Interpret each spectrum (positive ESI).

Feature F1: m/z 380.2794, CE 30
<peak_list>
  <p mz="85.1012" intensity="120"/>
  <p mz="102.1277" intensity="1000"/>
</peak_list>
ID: Tentative composition C22H38NO4+. It comes off at 11.3 min.
Peaks: 102.1277 C6H16N+; 85.1012 C6H13+

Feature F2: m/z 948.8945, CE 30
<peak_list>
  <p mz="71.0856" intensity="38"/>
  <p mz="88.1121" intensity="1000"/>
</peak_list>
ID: Tentative composition C60H118NO6+. It comes off at 11.1 min.

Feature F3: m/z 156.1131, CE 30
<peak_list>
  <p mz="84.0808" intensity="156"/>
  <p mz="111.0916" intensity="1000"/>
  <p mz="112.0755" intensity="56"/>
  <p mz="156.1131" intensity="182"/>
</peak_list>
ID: C7H14N3O+; most likely C7H13N3O as [M+H]+. No structure assigned. Likely class: Carboxylic acids and derivatives. It comes off at 11.4 min.
Peaks: 156.1131 C7H14N3O+ precursor; 112.0755 C6H10NO+; 111.0916 C6H11N2+; 84.0808 C5H10N+

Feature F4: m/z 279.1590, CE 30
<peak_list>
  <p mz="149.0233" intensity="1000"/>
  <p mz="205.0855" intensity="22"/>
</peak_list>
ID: Tentatively Dibutyl phthalate, CCCCOC(=O)c1ccccc1C(=O)OCCCC or a related isomer (C16H22O4, [M+H]+). Likely class: Benzene and substituted derivatives. It comes off at 11.2 min.
Possible structures for C16H22O4 [M+H]+ (probability): Dibutyl phthalate, CCCCOC(=O)c1ccccc1C(=O)OCCCC, p=0.44; Diisobutyl phthalate, CC(C)COC(=O)c1ccccc1C(=O)OCC(C)C, p=0.06; Octyl hydrogen phthalate, CCCCCCCCOC(=O)c1ccccc1C(=O)O, p=0.05; something else, p=0.45
Peaks: 149.0233 C8H5O3+

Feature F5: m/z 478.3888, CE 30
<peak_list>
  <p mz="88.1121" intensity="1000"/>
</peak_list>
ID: Ion formula C29H52NO4+; adduct and structure open. Likely class: Steroids and steroid derivatives. A better scan would help confirm this. It comes off at 11.6 min.
Peaks: 88.1121 C5H14N+

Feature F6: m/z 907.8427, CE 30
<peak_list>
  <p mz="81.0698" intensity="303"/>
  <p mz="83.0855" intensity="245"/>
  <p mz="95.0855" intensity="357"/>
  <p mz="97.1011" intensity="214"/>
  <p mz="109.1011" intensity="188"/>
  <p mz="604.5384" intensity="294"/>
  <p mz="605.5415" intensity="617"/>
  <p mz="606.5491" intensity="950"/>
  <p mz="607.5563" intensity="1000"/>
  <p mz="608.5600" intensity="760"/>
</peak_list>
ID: Ion formula C56H111N2O6+; adduct and structure open. Another ion of the same compound would help confirm this. It comes off at 11.1 min.
Peaks: 608.5600 C38H74NO4+; 109.1011 C8H13+; 97.1011 C7H13+; 95.0855 C7H11+; 83.0855 C6H11+; 81.0698 C6H9+

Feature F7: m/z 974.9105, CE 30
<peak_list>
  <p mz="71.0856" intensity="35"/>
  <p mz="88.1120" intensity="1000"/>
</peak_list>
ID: Tentative composition C62H120NO6+. It comes off at 11.1 min.

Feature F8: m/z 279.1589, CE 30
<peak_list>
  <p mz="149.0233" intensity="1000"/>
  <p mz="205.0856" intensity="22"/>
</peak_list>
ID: Tentatively Dibutyl phthalate, CCCCOC(=O)c1ccccc1C(=O)OCCCC or a related isomer (C16H22O4, [M+H]+). Likely class: Benzene and substituted derivatives. It comes off at 11.6 min.
Possible structures for C16H22O4 [M+H]+ (probability): Dibutyl phthalate, CCCCOC(=O)c1ccccc1C(=O)OCCCC, p=0.44; Diisobutyl phthalate, CC(C)COC(=O)c1ccccc1C(=O)OCC(C)C, p=0.06; Octyl hydrogen phthalate, CCCCCCCCOC(=O)c1ccccc1C(=O)O, p=0.05; something else, p=0.45
Peaks: 149.0233 C8H5O3+

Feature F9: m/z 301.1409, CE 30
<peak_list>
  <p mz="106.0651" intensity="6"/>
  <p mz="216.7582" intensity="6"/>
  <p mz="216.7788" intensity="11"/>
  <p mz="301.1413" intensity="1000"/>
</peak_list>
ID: Ion formula C16H22NaO4+; adduct and structure open. A better scan would help confirm this. It comes off at 11.2 min.

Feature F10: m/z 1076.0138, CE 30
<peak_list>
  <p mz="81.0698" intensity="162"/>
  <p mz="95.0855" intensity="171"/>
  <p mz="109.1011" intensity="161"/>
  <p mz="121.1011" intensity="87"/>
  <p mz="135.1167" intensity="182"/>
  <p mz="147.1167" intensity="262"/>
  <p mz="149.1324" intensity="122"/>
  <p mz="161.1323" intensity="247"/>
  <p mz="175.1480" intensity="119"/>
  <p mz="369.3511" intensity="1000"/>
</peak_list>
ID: Low-mass fragments fit 161.1323 C12H17+, 149.1324 C11H17+, 147.1167 C11H15+, 135.1167 C10H15+, 121.1011 C9H13+, 109.1011 C8H13+, 95.0855 C7H11+, 81.0698 C6H9+. It comes off at 11.6 min.

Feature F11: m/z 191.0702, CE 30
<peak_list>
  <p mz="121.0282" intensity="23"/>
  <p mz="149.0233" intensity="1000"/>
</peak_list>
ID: Ion formula C11H11O3+; adduct and structure open. It comes off at 11.4 min.
Possible structures for C11H12O4 [M+H-H2O]+ (probability): 2-propoxycarbonylbenzoic acid, CCCOC(=O)c1ccccc1C(=O)O, p=0.40; something else, p=0.60
Peaks: 149.0233 C8H5O3+

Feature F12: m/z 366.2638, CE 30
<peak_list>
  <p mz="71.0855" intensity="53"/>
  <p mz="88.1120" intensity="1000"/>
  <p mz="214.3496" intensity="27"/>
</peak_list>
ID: Tentative composition C21H36NO4+. It comes off at 11.4 min.
Peaks: 88.1120 C5H14N+; 71.0855 C5H11+

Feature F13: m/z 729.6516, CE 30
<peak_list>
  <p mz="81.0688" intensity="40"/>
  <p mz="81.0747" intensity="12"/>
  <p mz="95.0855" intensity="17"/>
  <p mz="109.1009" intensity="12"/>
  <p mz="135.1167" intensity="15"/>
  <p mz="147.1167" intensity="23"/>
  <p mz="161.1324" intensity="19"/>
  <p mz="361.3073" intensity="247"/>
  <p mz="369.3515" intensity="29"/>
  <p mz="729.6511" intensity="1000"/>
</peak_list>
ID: Tentatively the lipid CE 22:1 (C49H86O2, [M+Na]+). It comes off at 11.6 min.
Peaks: 729.6511 C49H86NaO2+ precursor; 369.3515 C27H45+; 361.3073 C22H42NaO2+; 161.1324 C12H17+; 147.1167 C11H15+; 135.1167 C10H15+; 109.1009 C8H13+; 95.0855 C7H11+

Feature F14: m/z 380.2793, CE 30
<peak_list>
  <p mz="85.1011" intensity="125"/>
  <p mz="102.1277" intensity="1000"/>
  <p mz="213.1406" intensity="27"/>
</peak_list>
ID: Tentative composition C22H38NO4+. It comes off at 11.3 min.
Peaks: 102.1277 C6H16N+; 85.1011 C6H13+

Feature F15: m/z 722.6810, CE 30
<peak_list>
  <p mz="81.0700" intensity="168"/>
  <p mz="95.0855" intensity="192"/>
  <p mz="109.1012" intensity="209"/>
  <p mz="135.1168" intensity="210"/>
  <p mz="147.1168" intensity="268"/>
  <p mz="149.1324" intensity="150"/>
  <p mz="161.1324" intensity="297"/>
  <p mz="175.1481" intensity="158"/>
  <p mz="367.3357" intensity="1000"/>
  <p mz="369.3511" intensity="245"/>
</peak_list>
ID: Tentatively the lipid CE 22:2 (C49H84O2, [M+NH4]+). It comes off at 11.2 min.
Peaks: 369.3511 C27H45+; 367.3357 C27H43+; 175.1481 C13H19+; 161.1324 C12H17+; 149.1324 C11H17+; 147.1168 C11H15+; 135.1168 C10H15+; 109.1012 C8H13+; 95.0855 C7H11+; 81.0700 C6H9+

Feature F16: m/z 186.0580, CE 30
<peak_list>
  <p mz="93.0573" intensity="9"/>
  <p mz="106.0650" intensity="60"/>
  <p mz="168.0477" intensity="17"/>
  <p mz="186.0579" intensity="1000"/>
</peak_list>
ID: Tentative composition C8H12NO2S+. The call may need more than this one scan. It comes off at 11.4 min.
Peaks: 186.0579 C8H12NO2S+ precursor; 168.0477 C8H10NOS+; 106.0650 C7H8N+; 93.0573 C6H7N+•

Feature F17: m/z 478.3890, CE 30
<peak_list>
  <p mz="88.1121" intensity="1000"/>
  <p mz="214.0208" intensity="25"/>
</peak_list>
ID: Tentative composition C29H52NO4+. Likely class: Steroids and steroid derivatives. It comes off at 11.3 min.
Peaks: 88.1121 C5H14N+

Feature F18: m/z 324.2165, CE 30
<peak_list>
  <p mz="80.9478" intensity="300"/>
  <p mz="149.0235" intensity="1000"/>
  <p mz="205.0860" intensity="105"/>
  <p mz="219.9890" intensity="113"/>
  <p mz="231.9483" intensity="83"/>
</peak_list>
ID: Tentative composition C18H30NO4+. It comes off at 11.4 min.
Peaks: 149.0235 C8H5O3+

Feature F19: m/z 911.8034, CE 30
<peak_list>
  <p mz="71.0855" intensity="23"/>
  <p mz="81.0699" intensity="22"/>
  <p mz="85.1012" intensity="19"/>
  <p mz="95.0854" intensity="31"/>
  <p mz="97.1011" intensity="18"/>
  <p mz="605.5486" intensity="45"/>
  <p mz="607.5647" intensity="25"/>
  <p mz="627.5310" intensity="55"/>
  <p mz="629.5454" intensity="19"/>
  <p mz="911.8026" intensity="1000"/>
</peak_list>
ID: C57H108NaO6+; most likely C57H108O6 as [M+Na]+. No structure assigned. Likely class: Glycerolipids. It comes off at 11.5 min.
Peaks: 911.8026 C57H108NaO6+ precursor; 627.5310 C39H72NaO4+; 97.1011 C7H13+; 95.0854 C7H11+; 85.1012 C6H13+; 81.0699 C6H9+; 71.0855 C5H11+

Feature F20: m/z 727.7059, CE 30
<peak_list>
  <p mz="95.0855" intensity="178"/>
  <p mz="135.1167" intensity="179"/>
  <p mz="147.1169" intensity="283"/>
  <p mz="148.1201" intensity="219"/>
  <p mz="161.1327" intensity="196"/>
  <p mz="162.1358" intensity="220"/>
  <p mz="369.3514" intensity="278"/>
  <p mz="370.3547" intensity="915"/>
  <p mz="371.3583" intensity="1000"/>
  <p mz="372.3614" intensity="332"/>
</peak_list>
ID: Low-mass fragments fit 161.1327 C12H17+, 147.1169 C11H15+, 135.1167 C10H15+, 95.0855 C7H11+. It comes off at 11.6 min.

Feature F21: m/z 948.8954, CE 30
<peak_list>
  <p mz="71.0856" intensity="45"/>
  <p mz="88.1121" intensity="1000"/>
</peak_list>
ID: Tentative composition C60H118NO6+. It comes off at 11.1 min.
Peaks: 71.0856 C5H11+

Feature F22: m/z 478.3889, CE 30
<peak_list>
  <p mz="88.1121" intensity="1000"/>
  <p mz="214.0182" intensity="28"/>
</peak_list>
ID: Ion formula C29H52NO4+; adduct and structure open. Likely class: Steroids and steroid derivatives. It comes off at 11.5 min.
Peaks: 88.1121 C5H14N+

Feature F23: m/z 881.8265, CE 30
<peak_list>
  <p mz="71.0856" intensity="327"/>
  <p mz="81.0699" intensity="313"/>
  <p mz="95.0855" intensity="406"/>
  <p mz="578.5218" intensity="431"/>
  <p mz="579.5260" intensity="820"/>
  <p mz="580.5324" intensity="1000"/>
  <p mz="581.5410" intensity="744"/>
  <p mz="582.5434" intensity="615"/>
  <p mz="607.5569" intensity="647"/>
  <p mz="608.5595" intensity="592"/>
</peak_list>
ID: Low-mass fragments fit 95.0855 C7H11+, 81.0699 C6H9+, 71.0856 C5H11+. It comes off at 11.1 min.

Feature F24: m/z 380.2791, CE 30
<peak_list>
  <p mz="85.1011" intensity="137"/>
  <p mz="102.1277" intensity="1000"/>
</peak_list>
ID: Tentative composition C22H38NO4+. It comes off at 11.2 min.
Peaks: 102.1277 C6H16N+; 85.1011 C6H13+

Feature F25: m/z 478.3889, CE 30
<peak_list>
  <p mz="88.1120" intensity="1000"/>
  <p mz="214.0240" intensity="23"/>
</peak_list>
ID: Ion formula C29H52NO4+; adduct and structure open. Likely class: Steroids and steroid derivatives. It comes off at 11.2 min.
Peaks: 88.1120 C5H14N+

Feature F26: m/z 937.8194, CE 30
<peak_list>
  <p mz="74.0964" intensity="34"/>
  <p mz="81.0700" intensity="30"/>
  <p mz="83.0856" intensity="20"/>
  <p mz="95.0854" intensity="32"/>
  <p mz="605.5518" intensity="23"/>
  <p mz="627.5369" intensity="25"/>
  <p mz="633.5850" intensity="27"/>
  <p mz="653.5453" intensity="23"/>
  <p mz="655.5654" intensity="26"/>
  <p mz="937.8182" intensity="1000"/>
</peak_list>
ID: Ion formula C59H110NaO6+; adduct and structure open. Likely class: Glycerolipids. It comes off at 11.5 min.
Peaks: 937.8182 C59H110NaO6+ precursor; 655.5654 C43H75O4+; 605.5518 C39H73O4+; 95.0854 C7H11+; 83.0856 C6H11+; 81.0700 C6H9+

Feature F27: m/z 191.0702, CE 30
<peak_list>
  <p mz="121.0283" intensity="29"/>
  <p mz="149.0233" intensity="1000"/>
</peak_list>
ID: Ion formula C11H11O3+; adduct and structure open. It comes off at 11.4 min.
Possible structures for C11H12O4 [M+H-H2O]+ (probability): 2-propoxycarbonylbenzoic acid, CCCOC(=O)c1ccccc1C(=O)O, p=0.40; something else, p=0.60
Peaks: 149.0233 C8H5O3+

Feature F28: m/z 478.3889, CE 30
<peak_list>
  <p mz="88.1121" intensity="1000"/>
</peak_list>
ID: Tentative composition C29H52NO4+. It comes off at 11.4 min.
Peaks: 88.1121 C5H14N+

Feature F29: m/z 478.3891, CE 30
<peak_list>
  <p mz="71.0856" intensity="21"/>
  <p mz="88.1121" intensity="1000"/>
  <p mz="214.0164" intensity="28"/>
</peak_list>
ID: Tentative composition C29H52NO4+. Likely class: Steroids and steroid derivatives. It comes off at 11.3 min.
Peaks: 88.1121 C5H14N+

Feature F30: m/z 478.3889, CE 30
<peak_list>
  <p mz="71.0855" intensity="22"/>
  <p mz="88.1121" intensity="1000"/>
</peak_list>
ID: Tentative composition C29H52NO4+. It comes off at 11.2 min.
Peaks: 88.1121 C5H14N+

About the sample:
Species: Homo sapiens
Acquired on: Thermo Q Exactive HF hybrid Orbitrap
Genotype: wild type
Material: iPSC-derived cardiomyocytes
Treatment: fatty acid supplementation
Mass range: lowmz
Method: reversed phase C18, positive mode
Time: 12 days
Project: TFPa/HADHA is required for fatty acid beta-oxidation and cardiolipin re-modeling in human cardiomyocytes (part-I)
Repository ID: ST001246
